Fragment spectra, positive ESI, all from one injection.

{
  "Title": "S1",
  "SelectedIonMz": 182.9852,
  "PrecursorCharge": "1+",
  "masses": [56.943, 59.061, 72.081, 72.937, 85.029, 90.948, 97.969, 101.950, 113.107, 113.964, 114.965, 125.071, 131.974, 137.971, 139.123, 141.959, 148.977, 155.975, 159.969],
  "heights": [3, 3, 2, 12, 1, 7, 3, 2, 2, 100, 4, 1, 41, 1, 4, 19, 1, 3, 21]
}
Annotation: Reads as inorganic or metal-containing ion. (p = 0.80). RT = 4.1 min

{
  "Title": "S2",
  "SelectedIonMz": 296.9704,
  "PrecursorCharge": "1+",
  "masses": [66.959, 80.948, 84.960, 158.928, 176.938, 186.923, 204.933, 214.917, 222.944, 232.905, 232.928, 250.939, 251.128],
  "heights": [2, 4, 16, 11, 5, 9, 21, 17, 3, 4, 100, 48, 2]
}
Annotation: Reads as inorganic or metal-containing ion. (p = 0.80). RT = 4.3 min

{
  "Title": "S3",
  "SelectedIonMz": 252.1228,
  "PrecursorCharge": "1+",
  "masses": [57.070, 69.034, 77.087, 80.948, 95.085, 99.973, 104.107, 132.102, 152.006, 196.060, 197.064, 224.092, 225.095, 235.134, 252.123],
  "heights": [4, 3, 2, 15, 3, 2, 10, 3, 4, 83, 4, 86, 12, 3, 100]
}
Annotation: Likely CCOC(=O)c1cc(C(=O)OCC)c(C)nc1C (C13H17NO4, [M+H]+). (p = 0.74). RT = 4.4 min.
Fragment ions: 252.123 = C13H18NO4+ precursor | 224.092 = C11H14NO4+ (C2H4 lost) | 196.060 = C9H10NO4+ (C4H8 lost) | 104.107 = C5H14NO+ (C8H4O3 lost) | 57.070 = C4H9+ (C9H9NO4 lost)
Structure candidates for C13H17NO4 [M+H]+, most likely first: CCOC(=O)c1cc(C(=O)OCC)c(C)nc1C (0.74) | none of these (0.26)

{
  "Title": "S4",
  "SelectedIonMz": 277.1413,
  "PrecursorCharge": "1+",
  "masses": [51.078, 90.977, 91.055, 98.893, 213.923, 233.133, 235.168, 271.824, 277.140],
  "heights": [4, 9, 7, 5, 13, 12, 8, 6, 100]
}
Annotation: The ion is C14H22NaO4+. Another ion of the same compound would help confirm this. RT = 4.2 min

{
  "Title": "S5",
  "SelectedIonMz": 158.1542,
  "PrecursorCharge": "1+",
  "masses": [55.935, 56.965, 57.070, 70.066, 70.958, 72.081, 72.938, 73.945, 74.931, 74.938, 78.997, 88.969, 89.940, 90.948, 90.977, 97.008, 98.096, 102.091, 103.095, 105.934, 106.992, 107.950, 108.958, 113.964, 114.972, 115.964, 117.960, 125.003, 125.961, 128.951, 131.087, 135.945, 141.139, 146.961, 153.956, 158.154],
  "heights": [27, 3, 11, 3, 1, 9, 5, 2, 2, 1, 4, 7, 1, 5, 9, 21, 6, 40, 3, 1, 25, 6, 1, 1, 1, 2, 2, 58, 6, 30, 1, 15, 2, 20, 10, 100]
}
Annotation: C9H20NO+; most likely C9H19NO as [M+H]+. No structure assigned. Some main peaks are unassigned, so the spectrum may be mixed. RT = 4.0 min

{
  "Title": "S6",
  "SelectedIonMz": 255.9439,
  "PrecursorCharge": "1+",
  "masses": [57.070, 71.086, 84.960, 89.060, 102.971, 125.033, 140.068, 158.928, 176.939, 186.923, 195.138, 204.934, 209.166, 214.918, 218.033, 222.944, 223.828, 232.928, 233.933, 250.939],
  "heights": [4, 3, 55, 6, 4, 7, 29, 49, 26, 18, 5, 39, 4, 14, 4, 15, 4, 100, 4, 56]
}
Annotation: Reads as inorganic or metal-containing ion. (p = 0.80). RT = 4.1 min

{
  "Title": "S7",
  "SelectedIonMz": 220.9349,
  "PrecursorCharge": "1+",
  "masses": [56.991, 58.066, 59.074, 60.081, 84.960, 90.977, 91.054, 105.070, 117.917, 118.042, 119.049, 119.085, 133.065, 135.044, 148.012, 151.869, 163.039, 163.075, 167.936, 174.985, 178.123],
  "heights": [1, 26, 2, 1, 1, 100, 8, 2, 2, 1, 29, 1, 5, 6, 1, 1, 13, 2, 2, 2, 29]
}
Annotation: No formula scored well. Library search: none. RT = 4.2 min

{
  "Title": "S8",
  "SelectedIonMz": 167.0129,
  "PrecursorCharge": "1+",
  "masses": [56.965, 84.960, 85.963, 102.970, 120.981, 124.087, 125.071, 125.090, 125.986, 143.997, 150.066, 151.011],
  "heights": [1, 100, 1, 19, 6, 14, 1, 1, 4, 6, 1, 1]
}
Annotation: Reads as inorganic or metal-containing ion. (p = 0.80). RT = 4.0 min

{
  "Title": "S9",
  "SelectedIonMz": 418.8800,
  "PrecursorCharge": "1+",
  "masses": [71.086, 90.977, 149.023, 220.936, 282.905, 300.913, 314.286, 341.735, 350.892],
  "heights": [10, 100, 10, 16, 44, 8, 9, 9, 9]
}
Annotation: Reads as inorganic or metal-containing ion. (p = 0.80). RT = 4.1 min

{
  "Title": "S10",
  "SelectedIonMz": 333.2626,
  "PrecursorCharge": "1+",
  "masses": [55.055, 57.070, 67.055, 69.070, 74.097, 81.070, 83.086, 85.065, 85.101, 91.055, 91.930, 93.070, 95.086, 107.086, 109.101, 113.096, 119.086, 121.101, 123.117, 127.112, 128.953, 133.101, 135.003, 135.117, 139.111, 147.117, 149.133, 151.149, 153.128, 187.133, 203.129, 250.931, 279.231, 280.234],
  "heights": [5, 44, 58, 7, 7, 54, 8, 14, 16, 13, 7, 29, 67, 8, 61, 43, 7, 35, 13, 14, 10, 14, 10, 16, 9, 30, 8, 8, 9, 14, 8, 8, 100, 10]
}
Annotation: C18H37O5+; most likely C18H36O5 as [M+H]+. No structure assigned. Class: Fatty Acyls. (p = 0.95). RT = 4.4 min.
Fragment ions: 279.231 = C18H31O2+ (3 H2O lost) | 203.129 = C10H19O4+ (C8H18O lost) | 187.133 = C10H19O3+ (C8H18O2 lost) | 153.128 = C10H17O+ (C8H20O4 lost) | 151.149 = C11H19+ (C7H18O5 lost) | 149.133 = C11H17+ (C7H20O5 lost) | 147.117 = C11H15+ (C7H22O5 lost) | 139.111 = C9H15O+ (C9H22O4 lost) | 135.117 = C10H15+ (C8H22O5 lost) | 133.101 = C10H13+ | 127.112 = C8H15O+ | 123.117 = C9H15+ | 121.101 = C9H13+ | 119.086 = C9H11+ | 113.096 = C7H13O+ | 109.101 = C8H13+ | 107.086 = C8H11+ | 95.086 = C7H11+ | 93.070 = C7H9+ | 91.055 = C7H7+ | 85.101 = C6H13+ | 85.065 = C5H9O+ | 83.086 = C6H11+ | 81.070 = C6H9+ | 69.070 = C5H9+ | 67.055 = C5H7+ | 57.070 = C4H9+ | 55.055 = C4H7+
Structure candidates for C18H36O5 [M+H]+, most likely first: 9,11,12-trihydroxyoctadecanoic acid, CCCCCCC(O)C(O)CC(O)CCCCCCCC(=O)O (0.09) | 10,11,12-trihydroxyoctadecanoic acid, CCCCCCC(O)C(O)C(O)CCCCCCCCC(=O)O (0.06) | 9,10,12-trihydroxyoctadecanoic acid, CCCCCCC(O)CC(O)C(O)CCCCCCCC(=O)O (0.05) | none of these (0.80)

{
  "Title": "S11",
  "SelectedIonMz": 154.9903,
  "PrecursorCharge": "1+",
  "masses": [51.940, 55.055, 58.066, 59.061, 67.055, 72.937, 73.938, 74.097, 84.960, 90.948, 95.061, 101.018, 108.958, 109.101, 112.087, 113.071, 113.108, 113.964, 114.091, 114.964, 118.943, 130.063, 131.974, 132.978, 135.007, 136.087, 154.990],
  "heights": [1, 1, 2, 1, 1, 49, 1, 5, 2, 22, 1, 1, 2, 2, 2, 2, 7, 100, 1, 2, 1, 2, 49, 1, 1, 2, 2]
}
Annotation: Reads as inorganic or metal-containing ion. (p = 0.80). RT = 4.5 min

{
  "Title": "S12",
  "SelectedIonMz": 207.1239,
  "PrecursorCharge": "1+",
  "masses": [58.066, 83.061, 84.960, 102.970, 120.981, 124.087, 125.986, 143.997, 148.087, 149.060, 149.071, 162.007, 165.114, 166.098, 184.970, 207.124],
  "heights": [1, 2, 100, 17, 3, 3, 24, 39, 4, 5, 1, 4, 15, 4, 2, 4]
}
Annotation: Ion formula probably C10H15N4O+. This spectrum alone may not be enough to confirm it. Some main peaks are unassigned, so the spectrum may be mixed. RT = 4.3 min

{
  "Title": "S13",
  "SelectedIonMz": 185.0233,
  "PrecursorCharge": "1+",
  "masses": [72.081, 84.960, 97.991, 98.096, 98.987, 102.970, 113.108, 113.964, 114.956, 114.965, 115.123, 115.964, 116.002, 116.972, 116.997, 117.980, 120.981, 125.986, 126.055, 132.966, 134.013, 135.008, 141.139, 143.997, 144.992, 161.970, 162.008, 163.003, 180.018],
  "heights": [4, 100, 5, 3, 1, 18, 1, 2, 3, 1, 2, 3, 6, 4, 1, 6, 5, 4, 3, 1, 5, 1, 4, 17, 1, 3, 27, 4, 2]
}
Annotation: Probably not a sample metabolite as such: calcium adduct ion, CaC5H9N2O3+. (p = 0.93). RT = 4.3 min

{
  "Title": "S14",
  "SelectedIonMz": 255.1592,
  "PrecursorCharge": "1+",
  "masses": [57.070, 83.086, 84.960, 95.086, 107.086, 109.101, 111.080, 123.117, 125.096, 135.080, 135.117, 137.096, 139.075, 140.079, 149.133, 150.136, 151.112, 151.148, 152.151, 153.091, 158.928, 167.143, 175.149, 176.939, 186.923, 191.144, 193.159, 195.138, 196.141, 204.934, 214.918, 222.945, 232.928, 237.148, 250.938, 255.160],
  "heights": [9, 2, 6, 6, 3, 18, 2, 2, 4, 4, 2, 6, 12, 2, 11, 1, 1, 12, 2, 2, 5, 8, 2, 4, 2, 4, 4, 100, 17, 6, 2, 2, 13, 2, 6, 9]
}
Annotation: C14H23O4+; most likely C14H22O4 as [M+H]+. No structure assigned. (p = 0.89). RT = 4.1 min.
Fragment ions: 255.160 = C14H23O4+ precursor | 195.138 = C12H19O2+ (C2H4O2 lost) | 167.143 = C11H19O+ (C3H4O3 lost) | 151.148 = C11H19+ (C3H4O4 lost) | 149.133 = C11H17+ (C3H6O4 lost) | 139.075 = C8H11O2+ (C6H12O2 lost) | 137.096 = C9H13O+ (C5H10O3 lost) | 109.101 = C8H13+ (C6H10O4 lost) | 95.086 = C7H11+ (C7H12O4 lost) | 57.070 = C4H9+ (C10H14O4 lost)

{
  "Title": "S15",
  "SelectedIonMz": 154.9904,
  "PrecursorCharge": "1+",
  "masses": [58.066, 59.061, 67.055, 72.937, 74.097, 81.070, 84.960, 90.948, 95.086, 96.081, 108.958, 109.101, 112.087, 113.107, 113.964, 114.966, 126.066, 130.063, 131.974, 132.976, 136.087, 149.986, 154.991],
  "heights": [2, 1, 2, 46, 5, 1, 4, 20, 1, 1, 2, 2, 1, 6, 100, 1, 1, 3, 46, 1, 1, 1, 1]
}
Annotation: Reads as inorganic or metal-containing ion. (p = 0.80). RT = 4.0 min

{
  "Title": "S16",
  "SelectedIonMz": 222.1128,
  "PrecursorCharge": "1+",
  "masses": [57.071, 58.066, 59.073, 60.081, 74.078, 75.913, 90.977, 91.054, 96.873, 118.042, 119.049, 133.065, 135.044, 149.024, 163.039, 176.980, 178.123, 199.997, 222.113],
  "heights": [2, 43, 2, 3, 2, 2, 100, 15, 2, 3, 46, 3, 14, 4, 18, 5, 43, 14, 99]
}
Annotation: The ion is C12H16NO3+. (p = 1.00). RT = 4.3 min.
Fragment ions: 222.113 = C12H16NO3+ precursor | 178.123 = C11H16NO+ (CO2 lost) | 163.039 = C9H7O3+ (C3H9N lost) | 135.044 = C8H7O2+ (C4H9NO lost) | 119.049 = C8H7O+ (C4H9NO2 lost) | 91.054 = C7H7+ (C5H9NO3 lost) | 58.066 = C3H8N+ (C9H8O3 lost)
Structure candidates for C12H16NO3 [M]+, most likely first: C[N+](C)(C)CC(=O)c1ccc(C(=O)O)cc1 (in silico) (0.09) | C[N+](C)(C)C(C(=O)O)C(=O)c1ccccc1 (in silico) (0.07) | none of these (0.84)

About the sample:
Instrument: Q Exactive
Run type: blank
Title: ONR MouseStudy
Keywords: Sleep Disruption
